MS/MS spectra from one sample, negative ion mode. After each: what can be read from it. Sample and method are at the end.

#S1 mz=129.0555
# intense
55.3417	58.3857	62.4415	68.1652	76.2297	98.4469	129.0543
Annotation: Composition C6H9O3-; not identified further. A better scan would help confirm this. Much of the strong signal is not assigned to this ion. Elutes at 11.2 min. CE 35.

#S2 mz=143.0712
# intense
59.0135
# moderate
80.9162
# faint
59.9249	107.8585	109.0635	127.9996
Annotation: C7H11O3-; most likely C7H12O3 as [M-H]-. No structure assigned. The spectrum may be mixed. Elutes at 11.2 min. CE 35.
Peak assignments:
- 59.0135 C2H3O2- (C5H8O lost)

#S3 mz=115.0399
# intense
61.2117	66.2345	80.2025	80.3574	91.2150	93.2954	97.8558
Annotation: Ion formula probably C5H7O3-. A better scan would help confirm this. Much of the strong signal is not assigned to this ion. The spectrum may be mixed. Elutes at 11.2 min. CE 35.

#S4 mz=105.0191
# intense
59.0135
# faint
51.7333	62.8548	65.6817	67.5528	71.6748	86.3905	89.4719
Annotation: Composition C3H5O4-; not identified further. A better scan would help confirm this. Elutes at 11.2 min. CE 35.
Peak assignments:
- 59.0135 C2H3O2- (CH2O2 lost)

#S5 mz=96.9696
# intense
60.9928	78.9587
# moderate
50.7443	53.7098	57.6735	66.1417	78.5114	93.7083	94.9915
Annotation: Ion formula probably CH2ClO3-. A better scan would help confirm this. Elutes at 11.2 min. CE 35.
Structure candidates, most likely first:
- chloromethanetriol, OC(O)(O)Cl as [M-H]-: 0.21
- Carbonic acid, O=C(O)O as [M+Cl]-: 0.04
- none of these: 0.75
Peak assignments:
- 78.9587 CClO2- (H2O lost)
- 60.9928 CHO3- (HCl lost)

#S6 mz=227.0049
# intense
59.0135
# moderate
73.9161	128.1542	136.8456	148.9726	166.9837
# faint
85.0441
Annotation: Neutral losses: C2H4O2 to 166.9837. Elutes at 11.2 min. CE 35.

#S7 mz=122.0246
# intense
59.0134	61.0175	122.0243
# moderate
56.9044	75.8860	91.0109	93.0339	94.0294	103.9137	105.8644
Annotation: Ion formula probably C6H4NO2-. Elutes at 11.2 min. CE 35.

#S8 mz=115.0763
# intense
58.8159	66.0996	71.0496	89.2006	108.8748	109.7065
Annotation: Composition C6H11O2-; not identified further. A better scan would help confirm this. Much of the strong signal is not assigned to this ion. The spectrum may be mixed. Elutes at 11.2 min. CE 35.

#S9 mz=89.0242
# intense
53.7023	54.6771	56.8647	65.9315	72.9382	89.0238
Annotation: Ion formula probably C3H5O3-. A better scan would help confirm this. Much of the strong signal is not assigned to this ion. Elutes at 11.2 min. CE 35.

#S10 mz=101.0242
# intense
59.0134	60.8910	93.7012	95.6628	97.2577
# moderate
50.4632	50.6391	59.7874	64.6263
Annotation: Composition C4H5O3-; not identified further. A better scan would help confirm this. Much of the strong signal is not assigned to this ion. Elutes at 11.2 min. CE 35.

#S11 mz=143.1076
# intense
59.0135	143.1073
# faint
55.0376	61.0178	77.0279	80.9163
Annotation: C8H15O2-; most likely C8H16O2 as [M-H]-. No structure assigned. Elutes at 11.2 min. CE 35.
Structure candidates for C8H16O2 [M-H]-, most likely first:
- octanoate, CCCCCCCC(=O)O: 0.27
- Hexyl acetate, CCCCCCOC(C)=O: 0.06
- none of these: 0.67
Peak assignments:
- 143.1073 C8H15O2- precursor
- 59.0135 C2H3O2- (C6H12 lost)

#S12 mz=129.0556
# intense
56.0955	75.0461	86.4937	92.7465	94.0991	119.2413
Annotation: Ion formula probably C6H9O3-. A better scan would help confirm this. Much of the strong signal is not assigned to this ion. Elutes at 11.3 min. CE 35.

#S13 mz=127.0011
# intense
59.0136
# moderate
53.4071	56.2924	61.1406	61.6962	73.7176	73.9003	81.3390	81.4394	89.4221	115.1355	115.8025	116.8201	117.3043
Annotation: Ion formula probably C3H4NaO4-. This ion alone may not settle the call. Much of the strong signal is not assigned to this ion. Elutes at 11.3 min. CE 35.

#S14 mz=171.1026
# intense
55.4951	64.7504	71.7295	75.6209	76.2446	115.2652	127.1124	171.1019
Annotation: Ion formula probably C9H15O3-. A better scan would help confirm this. Much of the strong signal is not assigned to this ion. The spectrum may be mixed. Elutes at 11.3 min. CE 35.

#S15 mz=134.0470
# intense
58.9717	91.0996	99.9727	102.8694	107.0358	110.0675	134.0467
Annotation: Ion formula probably C5H4N5-. Much of the strong signal is not assigned to this ion. Elutes at 11.3 min. CE 35.

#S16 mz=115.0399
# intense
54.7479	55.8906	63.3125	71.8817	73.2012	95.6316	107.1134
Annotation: Composition C5H7O3-; not identified further. A better scan would help confirm this. Much of the strong signal is not assigned to this ion. The spectrum may be mixed. Elutes at 11.3 min. CE 35.

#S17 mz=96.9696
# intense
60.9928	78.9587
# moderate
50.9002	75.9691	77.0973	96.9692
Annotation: Ion formula probably CH2ClO3-. A better scan would help confirm this. Elutes at 11.3 min. CE 35.
Structure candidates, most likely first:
- chloromethanetriol, OC(O)(O)Cl as [M-H]-: 0.21
- Carbonic acid, O=C(O)O as [M+Cl]-: 0.04
- none of these: 0.75
Peak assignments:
- 96.9692 CH2ClO3- precursor
- 78.9587 CClO2- (H2O lost)
- 60.9928 CHO3- (HCl lost)

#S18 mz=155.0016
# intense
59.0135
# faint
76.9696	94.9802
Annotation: Ion formula probably C3H7O5S-. The call may need more than this one scan. Elutes at 11.3 min. CE 35.
Structure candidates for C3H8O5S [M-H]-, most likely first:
- LLQ, O=S(=O)(O)CC(O)CO: 0.45
- 2,2-dihydroxypropane-1-sulfonic acid, CC(O)(O)CS(=O)(=O)O: 0.03
- none of these: 0.52
Peak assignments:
- 59.0135 C2H3O2- (CH4O3S lost)

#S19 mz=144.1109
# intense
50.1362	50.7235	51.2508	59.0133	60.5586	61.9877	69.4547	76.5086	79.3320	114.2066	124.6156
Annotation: Ion formula probably C8H15O2-. What was isolated is the M+1 isotope of that ion. Elutes at 11.3 min. CE 35.

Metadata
Organism or sample type: Vibrio cholerae
Acquired on: Thermo Fusion Orbitrap
Sample metadata: material: bacterial cells; strain: N16961 background; method: hilic neg; sample source: Bacterial origin; factor: mutanat
Title: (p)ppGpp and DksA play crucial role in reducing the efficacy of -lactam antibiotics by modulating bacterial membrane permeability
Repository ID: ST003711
